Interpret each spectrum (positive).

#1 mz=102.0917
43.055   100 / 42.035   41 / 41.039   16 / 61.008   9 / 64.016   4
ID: Ion formula probably C5H12NO+. Elutes at 7 s.
Assigned peaks: 41.039 C3H5+ (loss of C2H7NO); 43.055 C3H7+ (loss of C2H5NO)

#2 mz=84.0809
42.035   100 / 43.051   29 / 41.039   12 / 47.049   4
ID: C5H10N+; most likely C5H9N as [M+H]+. No structure assigned. Class: Organonitrogen compounds. Elutes at 9 s.
Ranked candidates for C5H9N [M+H]+: Isovaleronitrile, CC(C)CC#N (16%); none of these (84%)
Assigned peaks: 41.039 C3H5+ (loss of C2H5N); 42.035 C2H4N+ (loss of C3H6)

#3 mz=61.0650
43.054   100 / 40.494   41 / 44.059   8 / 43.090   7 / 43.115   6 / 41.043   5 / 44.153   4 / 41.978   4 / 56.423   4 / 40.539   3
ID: Ion formula probably C3H9O+. This scan alone may not settle the call. Elutes at 10 s.
Ranked candidates for C3H8O [M+H]+: propan-2-ol, CC(C)O (21%); Methoxyethane, CCOC (6%); none of these (73%)
Assigned peaks: 43.054 C3H7+ (loss of H2O)

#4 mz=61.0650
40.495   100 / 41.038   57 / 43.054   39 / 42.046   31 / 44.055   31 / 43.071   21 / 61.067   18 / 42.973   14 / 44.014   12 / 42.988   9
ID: C3H9O+; most likely C3H8O as [M+H]+. No structure assigned. Elutes at 17 s.

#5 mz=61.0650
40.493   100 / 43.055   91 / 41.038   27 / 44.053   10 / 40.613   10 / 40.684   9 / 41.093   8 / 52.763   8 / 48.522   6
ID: Ion formula probably C3H9O+. This scan alone may not settle the call. Elutes at 22 s.

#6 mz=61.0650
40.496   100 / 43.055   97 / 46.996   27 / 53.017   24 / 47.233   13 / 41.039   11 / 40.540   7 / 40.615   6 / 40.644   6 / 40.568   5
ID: Composition C3H9O+; not identified further. Some main peaks are unassigned, so the spectrum may be mixed. Elutes at 94 s.

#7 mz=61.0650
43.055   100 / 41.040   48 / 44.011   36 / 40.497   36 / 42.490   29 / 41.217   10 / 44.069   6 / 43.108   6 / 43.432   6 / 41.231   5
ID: Composition C3H9O+; not identified further. This scan alone may not settle the call. Elutes at 113 s.

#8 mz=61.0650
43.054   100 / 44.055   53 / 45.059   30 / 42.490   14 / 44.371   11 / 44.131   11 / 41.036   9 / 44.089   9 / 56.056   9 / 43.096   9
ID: Ion formula probably C3H9O+. Some main peaks are unassigned, so the spectrum may be mixed. Elutes at 126 s.

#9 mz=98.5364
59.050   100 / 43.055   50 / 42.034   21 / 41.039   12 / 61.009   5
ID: No annotation. Elutes at 130 s.

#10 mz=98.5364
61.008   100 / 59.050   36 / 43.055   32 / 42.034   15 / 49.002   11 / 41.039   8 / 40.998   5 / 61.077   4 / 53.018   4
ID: No confident match or formula. Elutes at 185 s.

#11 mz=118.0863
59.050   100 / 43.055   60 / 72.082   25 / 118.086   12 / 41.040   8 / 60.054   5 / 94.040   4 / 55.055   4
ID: Ion formula probably C5H12NO2+. The call may need more than this one scan. Elutes at 240 s.
Assigned peaks: 59.050 C3H7O+ (loss of C2H5NO); 118.086 C5H12NO2+ precursor

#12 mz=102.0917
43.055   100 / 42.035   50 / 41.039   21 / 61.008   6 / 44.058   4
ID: Ion formula probably C5H12NO+. Elutes at 279 s.
Assigned peaks: 41.039 C3H5+ (loss of C2H7NO); 43.055 C3H7+ (loss of C2H5NO)

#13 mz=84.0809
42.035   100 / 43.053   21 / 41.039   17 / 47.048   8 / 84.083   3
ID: C5H10N+; most likely C5H9N as [M+H]+. No structure assigned. Elutes at 317 s.
Ranked candidates for C5H9N [M+H]+: Isovaleronitrile, CC(C)CC#N (20%); none of these (80%)
Assigned peaks: 41.039 C3H5+ (loss of C2H5N); 42.035 C2H4N+ (loss of C3H6)

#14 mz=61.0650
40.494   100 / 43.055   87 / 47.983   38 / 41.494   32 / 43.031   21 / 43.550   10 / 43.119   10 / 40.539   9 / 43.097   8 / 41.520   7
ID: C3H9O+; most likely C3H8O as [M+H]+. No structure assigned. Some main peaks are unassigned, so the spectrum may be mixed. Elutes at 336 s.

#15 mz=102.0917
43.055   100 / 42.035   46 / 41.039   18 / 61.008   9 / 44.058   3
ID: Ion formula probably C5H12NO+. Elutes at 339 s.
Assigned peaks: 41.039 C3H5+ (loss of C2H7NO); 42.035 C2H4N+ (loss of C3H8O); 43.055 C3H7+ (loss of C2H5NO)

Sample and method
Source: Fraxinus excelsior
Acquired on: 6520 Q-TOF LC/MS (Agilent)
This injection: genotype: tree genotype I; health: high susceptibility to ash dieback; extract: 80% methanol; material: leaf
Data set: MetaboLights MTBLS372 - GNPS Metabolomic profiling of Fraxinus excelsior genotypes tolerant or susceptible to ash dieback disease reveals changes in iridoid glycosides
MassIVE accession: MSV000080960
